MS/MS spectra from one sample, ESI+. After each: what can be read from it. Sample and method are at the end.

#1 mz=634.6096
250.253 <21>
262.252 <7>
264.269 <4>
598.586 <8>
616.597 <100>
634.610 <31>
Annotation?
Likely formula C41H79NO3 ([M+H]+, ion C41H80NO3+). A better scan would help confirm this. (p = 0.92). Retention 494 s.
Peaks:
  250.253 C17H32N+
  262.252 C18H32N+
  616.597 C41H78NO2+
  634.610 C41H80NO3+ precursor

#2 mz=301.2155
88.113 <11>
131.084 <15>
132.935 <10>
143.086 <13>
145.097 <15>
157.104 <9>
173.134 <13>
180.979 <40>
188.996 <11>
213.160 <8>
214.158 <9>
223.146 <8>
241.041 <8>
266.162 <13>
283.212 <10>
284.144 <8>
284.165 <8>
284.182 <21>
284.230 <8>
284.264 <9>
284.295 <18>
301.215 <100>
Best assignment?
Best ion formula, uncertain: C20H29O2+. Retention 537 s.

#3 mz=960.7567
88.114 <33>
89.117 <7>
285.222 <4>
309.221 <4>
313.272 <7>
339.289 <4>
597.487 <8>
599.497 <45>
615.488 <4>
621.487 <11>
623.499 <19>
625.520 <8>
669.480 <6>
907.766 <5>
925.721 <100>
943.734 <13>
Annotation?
Neutral losses: NH3 to 943.734, H2O + NH3 to 925.721. Retention 539 s.

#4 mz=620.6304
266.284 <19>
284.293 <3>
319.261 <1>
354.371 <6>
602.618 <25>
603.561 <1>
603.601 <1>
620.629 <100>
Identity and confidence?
Composition C41H82NO2+; not identified further. Likely class: Sphingolipids. (p = 1.00). Retention 525 s.
Peaks:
  266.284 C18H36N+
  284.293 C18H38NO+
  354.371 C23H48NO+
  620.629 C41H82NO2+ precursor
Ranked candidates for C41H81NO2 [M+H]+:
  CCCCCCCCCCCCCC=CC(O)C(C)NC(=O)CCCCCCCCCCCCCCCCCCCCCC (in silico), p=21%
  other, p=79%

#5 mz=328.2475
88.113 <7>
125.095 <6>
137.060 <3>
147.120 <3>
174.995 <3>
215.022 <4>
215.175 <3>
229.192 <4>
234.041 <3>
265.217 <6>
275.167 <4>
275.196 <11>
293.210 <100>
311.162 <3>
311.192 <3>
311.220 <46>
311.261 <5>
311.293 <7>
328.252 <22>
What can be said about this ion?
Best ion formula, uncertain: C18H34NO4+. (p = 0.79). Retention 524 s.
Peaks:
  125.095 C8H13O+
  265.217 C17H29O2+
  293.210 C18H29O3+
  311.220 C18H31O4+
  328.252 C18H34NO4+ precursor

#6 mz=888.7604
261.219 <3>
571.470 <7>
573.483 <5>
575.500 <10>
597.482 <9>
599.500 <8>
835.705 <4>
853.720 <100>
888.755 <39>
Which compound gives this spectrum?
Composition C55H102NO7+; not identified further. Retention 533 s.

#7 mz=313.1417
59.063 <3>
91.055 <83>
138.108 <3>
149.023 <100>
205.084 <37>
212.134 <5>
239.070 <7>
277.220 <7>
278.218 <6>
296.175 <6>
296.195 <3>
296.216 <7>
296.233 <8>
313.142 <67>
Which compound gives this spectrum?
Ranked ion formulas (unconfirmed): C19H21O4+ 0.82. If right, neutral C19H20O4, [M+H]+. If C19H21O4+: fragment formulas: 239.070 C15H11O3+, 205.084 C12H13O3+, 149.023 C8H5O3+, 91.055 C7H7+. Retention 509 s.

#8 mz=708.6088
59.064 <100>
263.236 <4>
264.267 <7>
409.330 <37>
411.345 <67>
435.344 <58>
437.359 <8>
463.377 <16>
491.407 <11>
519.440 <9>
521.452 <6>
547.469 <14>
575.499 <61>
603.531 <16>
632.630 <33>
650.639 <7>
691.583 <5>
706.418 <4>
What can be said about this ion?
Composition C43H82NO6+; not identified further. Likely class: Glycerolipids. (p = 0.97). Retention 530 s.
Peaks:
  263.236 C18H31O+
  264.267 C18H34N+
  409.330 C25H45O4+
  411.345 C25H47O4+
  435.344 C27H47O4+
  437.359 C27H49O4+
  463.377 C29H51O4+
  491.407 C31H55O4+
  519.440 C33H59O4+
  521.452 C33H61O4+
  547.469 C35H63O4+
  575.499 C37H67O4+
  603.531 C39H71O4+
  691.583 C43H79O6+

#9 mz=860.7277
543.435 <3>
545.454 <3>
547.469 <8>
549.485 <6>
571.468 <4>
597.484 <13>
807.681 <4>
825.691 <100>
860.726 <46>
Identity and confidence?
Likely formula C53H94O7 ([M+NH4]+, ion C53H98NO7+). Likely class: Glycerolipids. (p = 0.95). Retention 520 s.
Peaks:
  547.469 C35H63O4+
  549.485 C35H65O4+
  807.681 C53H91O5+
  825.691 C53H93O6+
  860.726 C53H98NO7+ precursor

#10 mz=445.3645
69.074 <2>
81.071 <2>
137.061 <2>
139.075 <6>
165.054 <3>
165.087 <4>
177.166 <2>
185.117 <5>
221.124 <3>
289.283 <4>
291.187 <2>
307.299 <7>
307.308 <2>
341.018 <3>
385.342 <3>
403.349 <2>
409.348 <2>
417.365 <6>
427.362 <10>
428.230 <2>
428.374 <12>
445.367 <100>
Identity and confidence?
Best ion formula, uncertain: C29H49O3+. Retention 521 s.

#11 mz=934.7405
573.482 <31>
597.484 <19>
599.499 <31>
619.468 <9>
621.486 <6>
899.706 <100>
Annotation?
Best ion formula, uncertain: C57H101NNaO7+. This ion alone may not settle the call. (p = 0.85). Retention 521 s.
Peaks:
  573.482 C35H66NaO4+
  619.468 C39H64NaO4+

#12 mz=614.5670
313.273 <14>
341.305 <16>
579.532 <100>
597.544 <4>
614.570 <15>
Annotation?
Likely formula C37H72O5 ([M+NH4]+, ion C37H76NO5+). Likely class: Glycerolipids. (p = 0.88). Retention 501 s.
Peaks:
  313.273 C19H37O3+
  341.305 C21H41O3+
  579.532 C37H71O4+
  614.570 C37H76NO5+ precursor

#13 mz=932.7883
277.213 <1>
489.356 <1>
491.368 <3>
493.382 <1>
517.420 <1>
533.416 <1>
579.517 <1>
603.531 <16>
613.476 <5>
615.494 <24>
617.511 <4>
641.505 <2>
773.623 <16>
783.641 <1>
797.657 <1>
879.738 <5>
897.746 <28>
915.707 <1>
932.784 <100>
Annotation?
Composition C57H106NO8+; not identified further. (p = 1.00). Retention 528 s.
Peaks:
  489.356 C30H49O5+
  491.368 C37H47+
  493.382 C37H49+
  533.416 C33H57O5+
  603.531 C39H71O4+
  615.494 C39H67O5+
  617.511 C39H69O5+
  773.623 C48H85O7+
  879.738 C57H99O6+
  932.784 C57H106NO8+ precursor

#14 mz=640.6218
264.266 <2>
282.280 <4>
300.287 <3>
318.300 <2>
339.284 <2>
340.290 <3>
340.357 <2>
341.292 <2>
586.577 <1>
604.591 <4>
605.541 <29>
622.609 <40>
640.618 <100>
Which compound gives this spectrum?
Tentatively the lipid Cer 40:0;O3 (C40H81NO4, [M+H]+). (p = 0.66). Retention 490 s.
Peaks:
  264.266 C18H34N+
  282.280 C18H36NO+
  318.300 C18H40NO3+
  340.357 C22H46NO+
  622.609 C40H80NO3+
  640.618 C40H82NO4+ precursor

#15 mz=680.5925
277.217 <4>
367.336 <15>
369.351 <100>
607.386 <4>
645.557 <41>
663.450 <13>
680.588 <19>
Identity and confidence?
Likely formula C45H74O3 ([M+NH4]+, ion C45H78NO3+). Likely class: Steroids and steroid derivatives. (p = 0.99). Retention 542 s.
Peaks:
  367.336 C27H43+
  369.351 C27H45+
  645.557 C45H73O2+

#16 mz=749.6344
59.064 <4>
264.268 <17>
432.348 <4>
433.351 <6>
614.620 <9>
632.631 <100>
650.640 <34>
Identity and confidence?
Best ion formula, uncertain: C45H85N2O6+. This ion alone may not settle the call. (p = 0.81). Retention 531 s.
Peaks:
  264.268 C18H34N+
  433.351 C24H49O6+
  614.620 C42H80NO+
  632.631 C42H82NO2+
  650.640 C42H84NO3+

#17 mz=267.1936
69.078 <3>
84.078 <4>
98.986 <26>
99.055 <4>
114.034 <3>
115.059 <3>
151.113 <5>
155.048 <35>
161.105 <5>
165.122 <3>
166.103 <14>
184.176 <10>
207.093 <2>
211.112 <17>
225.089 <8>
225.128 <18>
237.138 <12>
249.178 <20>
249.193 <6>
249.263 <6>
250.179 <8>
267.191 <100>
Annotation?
Unknown. Retention 534 s.

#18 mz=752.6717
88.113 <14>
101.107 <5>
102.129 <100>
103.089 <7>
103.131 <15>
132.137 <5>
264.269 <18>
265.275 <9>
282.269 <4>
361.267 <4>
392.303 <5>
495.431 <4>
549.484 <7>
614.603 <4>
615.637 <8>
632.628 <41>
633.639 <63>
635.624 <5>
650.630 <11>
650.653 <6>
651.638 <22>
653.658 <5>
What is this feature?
By mass alone: 102.129 C6H16N+, 101.107 C5H13N2+. Retention 531 s.

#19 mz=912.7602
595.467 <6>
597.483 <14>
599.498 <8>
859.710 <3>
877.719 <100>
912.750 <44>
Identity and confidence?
Composition C57H102NO7+; not identified further. Retention 527 s.

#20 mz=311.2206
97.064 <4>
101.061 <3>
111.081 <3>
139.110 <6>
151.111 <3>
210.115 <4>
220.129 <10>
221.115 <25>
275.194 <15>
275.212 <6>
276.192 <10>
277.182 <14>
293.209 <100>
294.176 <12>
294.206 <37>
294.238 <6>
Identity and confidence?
Likely formula C18H30O4 ([M+H]+, ion C18H31O4+). Retention 524 s.

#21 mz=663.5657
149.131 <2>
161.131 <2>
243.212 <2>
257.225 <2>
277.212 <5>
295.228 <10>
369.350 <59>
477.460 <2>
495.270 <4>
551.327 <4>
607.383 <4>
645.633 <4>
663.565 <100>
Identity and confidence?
Likely formula C45H74O3 ([M+H]+, ion C45H75O3+). Likely class: Steroids and steroid derivatives. A better scan would help confirm this. (p = 0.90). Retention 509 s.
Peaks:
  295.228 C18H31O3+
  369.350 C27H45+
  663.565 C45H75O3+ precursor

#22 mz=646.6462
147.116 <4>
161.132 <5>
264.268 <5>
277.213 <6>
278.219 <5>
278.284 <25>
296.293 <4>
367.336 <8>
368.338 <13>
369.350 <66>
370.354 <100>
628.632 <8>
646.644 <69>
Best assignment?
Best ion formula, uncertain: C43H84NO2+. Much of the strong signal is not assigned to this ion. Retention 539 s.

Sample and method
Run type: pooled QC
Data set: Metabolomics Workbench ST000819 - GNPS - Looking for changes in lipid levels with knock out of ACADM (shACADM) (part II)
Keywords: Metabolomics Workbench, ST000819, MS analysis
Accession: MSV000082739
